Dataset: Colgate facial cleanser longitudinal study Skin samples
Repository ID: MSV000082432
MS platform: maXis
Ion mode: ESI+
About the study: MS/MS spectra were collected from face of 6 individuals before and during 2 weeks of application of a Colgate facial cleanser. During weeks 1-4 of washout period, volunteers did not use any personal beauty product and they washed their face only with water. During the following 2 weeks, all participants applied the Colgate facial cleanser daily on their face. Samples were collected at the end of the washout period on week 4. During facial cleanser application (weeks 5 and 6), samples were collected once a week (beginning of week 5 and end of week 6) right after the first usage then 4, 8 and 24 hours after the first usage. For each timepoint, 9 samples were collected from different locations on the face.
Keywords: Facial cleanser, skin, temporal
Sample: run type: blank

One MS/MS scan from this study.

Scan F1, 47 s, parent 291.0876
139.0378,100 C7H7O3+ (C8H8O3 lost)
291.0834,72 C15H15O6+ precursor
165.0539,63 C9H9O3+ (C6H6O3 lost)
123.0453,35
140.0426,26
207.0573,21
125.1341,14
179.0683,12
245.9771,10
249.9846,10
Annotation?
C15H15O6+; most likely C15H14O6 as [M+H]+. No structure assigned. Class: Flavonoids. A better scan would help confirm this. (p = 0.75).
Possible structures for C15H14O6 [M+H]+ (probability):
10% epicatechin, Oc1cc(O)c2c(c1)OC(c1ccc(O)c(O)c1)C(O)C2
6% 2-(2,3-dihydroxyphenyl)-3,4-dihydro-2H-chromene-3,5,7-triol, Oc1cc(O)c2c(c1)OC(c1cccc(O)c1O)C(O)C2
4% O=C1C=CC(C2Oc3cc(O)cc(O)c3CC2O)CC1=O
80% other
